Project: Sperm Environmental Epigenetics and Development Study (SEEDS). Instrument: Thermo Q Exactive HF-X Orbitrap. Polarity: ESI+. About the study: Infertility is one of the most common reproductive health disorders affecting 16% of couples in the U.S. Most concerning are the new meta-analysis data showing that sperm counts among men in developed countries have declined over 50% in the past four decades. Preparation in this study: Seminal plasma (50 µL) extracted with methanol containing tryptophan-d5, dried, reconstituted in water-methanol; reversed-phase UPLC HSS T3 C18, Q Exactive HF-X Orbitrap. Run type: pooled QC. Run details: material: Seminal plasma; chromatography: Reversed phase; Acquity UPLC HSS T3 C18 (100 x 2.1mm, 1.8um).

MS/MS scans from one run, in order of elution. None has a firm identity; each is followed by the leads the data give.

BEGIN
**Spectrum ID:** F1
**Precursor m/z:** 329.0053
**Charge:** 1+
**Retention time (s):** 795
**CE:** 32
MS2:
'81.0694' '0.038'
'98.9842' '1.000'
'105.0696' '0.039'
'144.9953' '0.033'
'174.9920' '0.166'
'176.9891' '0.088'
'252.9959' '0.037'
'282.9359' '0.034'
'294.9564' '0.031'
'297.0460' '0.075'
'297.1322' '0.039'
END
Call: Ion C9H19Cl3O4P+, likely [M+H]+ of C9H18Cl3O4P; structure open. The selected precursor is its M+2 isotope peak. The spectrum may be mixed.

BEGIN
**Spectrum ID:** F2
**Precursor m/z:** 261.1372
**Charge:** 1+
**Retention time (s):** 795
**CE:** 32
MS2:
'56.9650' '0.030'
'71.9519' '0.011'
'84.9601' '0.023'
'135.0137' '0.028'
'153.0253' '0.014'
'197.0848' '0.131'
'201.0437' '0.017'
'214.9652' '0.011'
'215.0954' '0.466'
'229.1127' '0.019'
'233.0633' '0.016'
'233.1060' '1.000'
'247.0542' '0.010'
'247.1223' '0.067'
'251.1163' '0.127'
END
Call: Likely metal adduct ion. The spectrum may be mixed.

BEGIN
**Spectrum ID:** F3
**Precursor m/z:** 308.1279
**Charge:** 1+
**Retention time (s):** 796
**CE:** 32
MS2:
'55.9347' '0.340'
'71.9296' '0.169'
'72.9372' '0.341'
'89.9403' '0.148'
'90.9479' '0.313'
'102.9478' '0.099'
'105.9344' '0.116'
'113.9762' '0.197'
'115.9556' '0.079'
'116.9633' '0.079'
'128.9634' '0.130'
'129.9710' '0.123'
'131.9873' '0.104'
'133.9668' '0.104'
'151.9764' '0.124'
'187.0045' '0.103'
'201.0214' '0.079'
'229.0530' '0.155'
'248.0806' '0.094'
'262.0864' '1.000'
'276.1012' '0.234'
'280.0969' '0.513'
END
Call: Reads as iron adduct ion (FeC12H28O5+).

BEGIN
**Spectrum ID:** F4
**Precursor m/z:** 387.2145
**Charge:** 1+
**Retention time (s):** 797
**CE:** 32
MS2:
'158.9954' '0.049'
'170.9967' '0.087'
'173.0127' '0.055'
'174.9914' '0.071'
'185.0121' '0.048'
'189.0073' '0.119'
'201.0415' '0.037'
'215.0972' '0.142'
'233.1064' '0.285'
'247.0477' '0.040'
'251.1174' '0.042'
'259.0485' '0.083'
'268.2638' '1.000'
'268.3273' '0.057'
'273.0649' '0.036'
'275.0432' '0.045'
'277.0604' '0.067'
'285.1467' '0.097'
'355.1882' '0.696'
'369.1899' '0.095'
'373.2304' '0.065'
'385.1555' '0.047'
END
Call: Neutral losses: CH4O to 355.1882. The ion is C21H32NaO5+. A better scan would help confirm this. The spectrum may be mixed.

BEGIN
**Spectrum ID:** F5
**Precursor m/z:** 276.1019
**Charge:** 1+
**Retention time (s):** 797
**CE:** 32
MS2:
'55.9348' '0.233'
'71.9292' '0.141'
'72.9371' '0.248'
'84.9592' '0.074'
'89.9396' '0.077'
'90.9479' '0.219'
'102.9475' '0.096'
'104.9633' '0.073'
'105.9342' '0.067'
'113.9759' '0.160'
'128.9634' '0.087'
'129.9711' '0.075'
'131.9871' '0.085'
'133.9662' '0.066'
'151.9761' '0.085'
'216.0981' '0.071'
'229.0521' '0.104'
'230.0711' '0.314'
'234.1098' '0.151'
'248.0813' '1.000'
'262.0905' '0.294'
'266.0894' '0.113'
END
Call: Reads as iron adduct ion (FeC11H24O4+).

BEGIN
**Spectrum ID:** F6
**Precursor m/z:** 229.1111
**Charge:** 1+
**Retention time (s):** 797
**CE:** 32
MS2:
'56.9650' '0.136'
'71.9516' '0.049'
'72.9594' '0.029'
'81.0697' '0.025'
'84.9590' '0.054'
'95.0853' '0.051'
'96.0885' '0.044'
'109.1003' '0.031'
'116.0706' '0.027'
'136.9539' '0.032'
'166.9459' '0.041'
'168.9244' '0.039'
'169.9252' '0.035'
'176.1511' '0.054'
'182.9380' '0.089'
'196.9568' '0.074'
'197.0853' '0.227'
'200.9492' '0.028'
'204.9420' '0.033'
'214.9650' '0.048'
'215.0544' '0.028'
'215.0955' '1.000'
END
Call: Neutral losses: CH4O to 197.0853. Small ions: 95.0853 C7H11+. No confident formula. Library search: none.

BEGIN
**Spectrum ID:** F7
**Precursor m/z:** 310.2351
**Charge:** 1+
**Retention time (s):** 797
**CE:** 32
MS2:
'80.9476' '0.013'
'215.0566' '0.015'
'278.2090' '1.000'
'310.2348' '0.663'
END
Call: Neutral losses: CH4O to 278.2090. Ion formula probably C16H33NNaO3+.

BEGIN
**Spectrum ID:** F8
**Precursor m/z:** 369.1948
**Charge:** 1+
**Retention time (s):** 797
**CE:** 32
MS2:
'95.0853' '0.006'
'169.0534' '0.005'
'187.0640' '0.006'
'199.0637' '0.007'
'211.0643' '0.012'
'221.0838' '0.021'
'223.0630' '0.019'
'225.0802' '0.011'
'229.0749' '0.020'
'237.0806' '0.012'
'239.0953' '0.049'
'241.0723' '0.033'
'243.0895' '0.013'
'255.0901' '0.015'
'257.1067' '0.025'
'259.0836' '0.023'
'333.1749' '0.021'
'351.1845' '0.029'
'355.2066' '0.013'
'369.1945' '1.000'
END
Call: Neutral losses: H2O to 351.1845, 2 H2O to 333.1749. Small ions: 95.0853 C7H11+. No confident formula. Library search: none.

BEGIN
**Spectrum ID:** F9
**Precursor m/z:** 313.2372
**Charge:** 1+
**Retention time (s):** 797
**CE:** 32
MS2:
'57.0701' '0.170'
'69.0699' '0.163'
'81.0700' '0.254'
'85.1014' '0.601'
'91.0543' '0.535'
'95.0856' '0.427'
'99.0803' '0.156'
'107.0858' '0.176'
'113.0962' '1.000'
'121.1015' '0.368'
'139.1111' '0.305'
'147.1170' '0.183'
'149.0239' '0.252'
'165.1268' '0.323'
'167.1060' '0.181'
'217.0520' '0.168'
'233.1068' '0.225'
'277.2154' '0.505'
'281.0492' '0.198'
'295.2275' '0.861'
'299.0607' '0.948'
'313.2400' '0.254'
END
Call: Neutral losses: H2O to 295.2275, 2 H2O to 277.2154. Small ions: 121.1015 C9H13+, 113.0962 C7H13O+, 95.0856 C7H11+, 91.0543 C7H7+, 85.1014 C6H13+. Often a marker: 91.0543 (benzyl or tropylium); isomers are possible. No confident formula. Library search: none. The spectrum may be mixed.

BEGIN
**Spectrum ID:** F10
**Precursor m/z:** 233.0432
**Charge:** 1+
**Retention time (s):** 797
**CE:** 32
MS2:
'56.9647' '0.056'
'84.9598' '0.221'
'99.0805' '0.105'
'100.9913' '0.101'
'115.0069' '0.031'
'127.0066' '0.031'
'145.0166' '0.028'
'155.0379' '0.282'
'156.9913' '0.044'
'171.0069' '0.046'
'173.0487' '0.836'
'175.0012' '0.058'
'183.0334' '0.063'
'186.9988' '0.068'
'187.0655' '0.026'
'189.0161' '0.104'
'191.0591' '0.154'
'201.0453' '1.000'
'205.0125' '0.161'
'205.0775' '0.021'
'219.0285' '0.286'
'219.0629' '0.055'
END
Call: No confident formula. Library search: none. The spectrum may be mixed.

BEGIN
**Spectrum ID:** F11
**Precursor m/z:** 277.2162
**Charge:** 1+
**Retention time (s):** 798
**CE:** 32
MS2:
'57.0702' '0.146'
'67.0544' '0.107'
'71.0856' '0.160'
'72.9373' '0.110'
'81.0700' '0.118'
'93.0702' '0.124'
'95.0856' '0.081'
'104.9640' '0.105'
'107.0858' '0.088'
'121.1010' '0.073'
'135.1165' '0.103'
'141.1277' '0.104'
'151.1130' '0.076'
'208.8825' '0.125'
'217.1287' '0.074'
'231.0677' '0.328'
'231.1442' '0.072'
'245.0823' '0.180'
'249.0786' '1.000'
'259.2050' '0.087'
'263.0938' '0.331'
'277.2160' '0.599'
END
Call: The ion is C18H29O2+. Some main peaks are unassigned, so the spectrum may be mixed. The spectrum may be mixed.

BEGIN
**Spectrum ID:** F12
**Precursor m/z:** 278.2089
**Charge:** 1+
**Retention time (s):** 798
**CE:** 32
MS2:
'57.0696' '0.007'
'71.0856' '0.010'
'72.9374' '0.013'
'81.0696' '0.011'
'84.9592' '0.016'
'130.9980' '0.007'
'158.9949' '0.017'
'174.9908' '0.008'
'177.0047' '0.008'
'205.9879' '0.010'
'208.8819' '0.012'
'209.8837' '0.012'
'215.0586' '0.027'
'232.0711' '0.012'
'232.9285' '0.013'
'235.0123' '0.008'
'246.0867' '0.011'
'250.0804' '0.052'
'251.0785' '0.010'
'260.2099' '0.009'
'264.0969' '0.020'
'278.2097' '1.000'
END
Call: The ion is C15H29NNaO2+. This ion alone may not settle the call.

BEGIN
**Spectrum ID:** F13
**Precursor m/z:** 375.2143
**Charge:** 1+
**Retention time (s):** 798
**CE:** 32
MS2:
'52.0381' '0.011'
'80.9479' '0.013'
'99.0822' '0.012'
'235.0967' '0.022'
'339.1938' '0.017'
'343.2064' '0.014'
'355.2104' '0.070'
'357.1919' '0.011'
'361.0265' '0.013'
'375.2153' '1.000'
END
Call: Neutral losses: 2 H2O to 339.1938. The ion is C20H32NaO5+. A better scan would help confirm this.

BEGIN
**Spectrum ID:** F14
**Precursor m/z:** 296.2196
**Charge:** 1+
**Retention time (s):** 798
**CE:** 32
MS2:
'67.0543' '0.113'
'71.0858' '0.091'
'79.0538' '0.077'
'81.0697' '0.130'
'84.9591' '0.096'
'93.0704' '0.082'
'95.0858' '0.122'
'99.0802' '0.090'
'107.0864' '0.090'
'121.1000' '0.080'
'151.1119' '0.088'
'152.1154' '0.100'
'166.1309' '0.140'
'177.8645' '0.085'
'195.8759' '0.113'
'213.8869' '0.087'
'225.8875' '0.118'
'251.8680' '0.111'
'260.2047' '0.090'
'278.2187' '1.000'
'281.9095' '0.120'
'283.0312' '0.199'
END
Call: Likely inorganic or metal-containing ion. A better scan would help confirm this.

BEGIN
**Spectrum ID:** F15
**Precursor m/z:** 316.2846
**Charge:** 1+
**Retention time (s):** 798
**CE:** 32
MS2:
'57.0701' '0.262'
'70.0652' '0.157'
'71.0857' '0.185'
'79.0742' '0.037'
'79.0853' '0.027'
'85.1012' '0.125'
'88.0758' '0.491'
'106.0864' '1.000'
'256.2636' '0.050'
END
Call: Ion C18H38NO3+, likely [M+H]+ of C18H37NO3; structure open. The spectrum may be mixed.
Ranked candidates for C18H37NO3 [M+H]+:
N,N-bis(2-hydroxyethyl)tetradecanamide, CCCCCCCCCCCCCC(=O)N(CCO)CCO: 0.25
none of these: 0.75

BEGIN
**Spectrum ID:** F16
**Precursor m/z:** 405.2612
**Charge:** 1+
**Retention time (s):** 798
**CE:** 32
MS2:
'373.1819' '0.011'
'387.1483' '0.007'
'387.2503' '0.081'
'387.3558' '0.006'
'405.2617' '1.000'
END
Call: Neutral losses: H2O to 387.2503. Ion formula probably C22H38NaO5+.
Ranked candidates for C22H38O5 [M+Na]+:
misoprostol, CCCCC(C)(O)CC=CC1C(O)CC(=O)C1CCCCCCC(=O)OC: 0.14
15(R)-15-methyl Prostaglandin F2-alpha methyl ester, CCCCCC(C)(O)C=CC1C(O)CC(O)C1CC=CCCCC(=O)OC: 0.09
none of these: 0.77

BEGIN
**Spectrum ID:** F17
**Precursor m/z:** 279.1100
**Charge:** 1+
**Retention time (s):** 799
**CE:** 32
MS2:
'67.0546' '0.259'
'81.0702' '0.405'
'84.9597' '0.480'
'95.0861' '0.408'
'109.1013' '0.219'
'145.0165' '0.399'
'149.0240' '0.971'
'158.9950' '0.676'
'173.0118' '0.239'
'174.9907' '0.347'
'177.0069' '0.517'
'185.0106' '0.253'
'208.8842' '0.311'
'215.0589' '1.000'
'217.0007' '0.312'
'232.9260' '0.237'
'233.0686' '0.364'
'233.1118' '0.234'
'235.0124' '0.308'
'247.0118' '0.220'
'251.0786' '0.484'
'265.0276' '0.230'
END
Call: Neutral losses: C2H4 to 251.0786, C2H6O to 233.0686. Small ions: 109.1013 C8H13+, 95.0861 C7H11+, 81.0702 C6H9+, 67.0546 C5H7+. No confident formula. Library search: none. The spectrum may be mixed.

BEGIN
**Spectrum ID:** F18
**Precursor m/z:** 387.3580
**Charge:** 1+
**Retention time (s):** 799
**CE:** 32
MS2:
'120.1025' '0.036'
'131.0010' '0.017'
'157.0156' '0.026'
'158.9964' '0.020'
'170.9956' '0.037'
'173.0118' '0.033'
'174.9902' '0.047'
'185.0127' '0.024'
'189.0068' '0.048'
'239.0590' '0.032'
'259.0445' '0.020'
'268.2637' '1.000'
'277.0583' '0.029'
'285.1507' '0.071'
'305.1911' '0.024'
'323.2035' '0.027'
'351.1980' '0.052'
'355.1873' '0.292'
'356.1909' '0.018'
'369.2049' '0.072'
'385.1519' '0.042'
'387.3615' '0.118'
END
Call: [M]+ of C22H47N2O3; probably CCCCCCCCCCCCCC(=O)NCCC[N+](C)(C)CC(O)CO or a near isomer. Likely class: Fatty Acyls. A better scan would help confirm this. The spectrum may be mixed.
Ranked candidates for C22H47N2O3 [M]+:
CCCCCCCCCCCCCC(=O)NCCC[N+](C)(C)CC(O)CO: 0.74
none of these: 0.26

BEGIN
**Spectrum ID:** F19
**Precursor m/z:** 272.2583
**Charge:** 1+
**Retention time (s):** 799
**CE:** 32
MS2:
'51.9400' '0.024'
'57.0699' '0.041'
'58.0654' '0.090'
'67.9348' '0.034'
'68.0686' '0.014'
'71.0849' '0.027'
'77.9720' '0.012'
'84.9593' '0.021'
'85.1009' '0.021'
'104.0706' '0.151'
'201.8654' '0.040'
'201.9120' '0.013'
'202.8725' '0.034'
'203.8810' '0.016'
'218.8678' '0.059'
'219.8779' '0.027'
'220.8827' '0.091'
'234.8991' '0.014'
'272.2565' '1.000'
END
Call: Small ions: 104.0706 C4H10NO2+, 85.1009 C6H13+, 58.0654 C3H8N+, 57.0699 C4H9+. No confident formula. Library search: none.

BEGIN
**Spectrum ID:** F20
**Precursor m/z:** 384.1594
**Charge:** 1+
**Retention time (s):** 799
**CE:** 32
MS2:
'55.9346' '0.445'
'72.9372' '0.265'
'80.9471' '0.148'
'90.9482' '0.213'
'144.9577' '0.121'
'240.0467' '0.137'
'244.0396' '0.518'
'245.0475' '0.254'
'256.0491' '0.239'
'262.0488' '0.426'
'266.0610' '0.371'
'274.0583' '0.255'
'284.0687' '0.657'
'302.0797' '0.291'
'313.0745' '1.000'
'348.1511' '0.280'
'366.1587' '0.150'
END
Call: Reads as iron adduct ion (FeC18H32O5+).

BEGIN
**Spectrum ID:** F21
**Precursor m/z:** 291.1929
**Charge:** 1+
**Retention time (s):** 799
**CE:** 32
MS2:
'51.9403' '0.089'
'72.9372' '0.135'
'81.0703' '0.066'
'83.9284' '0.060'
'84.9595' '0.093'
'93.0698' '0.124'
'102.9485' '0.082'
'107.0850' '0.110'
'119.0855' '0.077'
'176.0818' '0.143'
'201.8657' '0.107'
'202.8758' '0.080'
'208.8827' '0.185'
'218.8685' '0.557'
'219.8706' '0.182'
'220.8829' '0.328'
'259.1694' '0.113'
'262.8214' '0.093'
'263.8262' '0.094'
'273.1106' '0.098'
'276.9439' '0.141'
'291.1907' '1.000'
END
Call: Likely inorganic or metal-containing ion.

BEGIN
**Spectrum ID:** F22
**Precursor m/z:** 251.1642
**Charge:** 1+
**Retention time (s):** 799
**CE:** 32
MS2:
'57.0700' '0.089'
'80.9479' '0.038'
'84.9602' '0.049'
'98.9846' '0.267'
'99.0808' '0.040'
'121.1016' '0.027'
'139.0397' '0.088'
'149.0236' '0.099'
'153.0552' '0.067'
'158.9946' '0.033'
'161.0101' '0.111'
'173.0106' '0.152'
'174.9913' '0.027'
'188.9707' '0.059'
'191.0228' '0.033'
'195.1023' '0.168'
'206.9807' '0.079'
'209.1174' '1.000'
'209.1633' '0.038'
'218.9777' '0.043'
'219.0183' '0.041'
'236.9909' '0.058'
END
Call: Neutral losses: C3H6 to 209.1174. Ion C15H23O3+, likely [M+H]+ of C15H22O3; structure open. The spectrum may be mixed.
